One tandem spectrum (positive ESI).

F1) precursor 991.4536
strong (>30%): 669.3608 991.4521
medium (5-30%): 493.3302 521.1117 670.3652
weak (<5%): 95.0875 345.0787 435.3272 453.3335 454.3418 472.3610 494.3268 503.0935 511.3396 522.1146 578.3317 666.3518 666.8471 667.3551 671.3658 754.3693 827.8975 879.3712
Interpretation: Best ion formula, uncertain: C48H72NaO20+. It comes off at 5.6 min.
Peak formulas, by exact mass: m/z 345.0787 C12H18NaO10+; m/z 435.3272 C30H43O2+; m/z 453.3335 C28H46NaO3+; m/z 493.3302 C30H46NaO4+; m/z 669.3608 C36H54NaO10+; m/z 991.4521 precursor

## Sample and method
Source given for the study: food metagenome
Instrument: maXis
Preparation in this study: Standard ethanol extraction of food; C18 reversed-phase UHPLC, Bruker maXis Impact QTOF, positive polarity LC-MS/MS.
Method: C18 UHPLC, positive mode, maXis Impact
Material: Tamarind_candy
Extract: ethanol
Data set: GFOP - Food - plate26 fruit/veg mixed
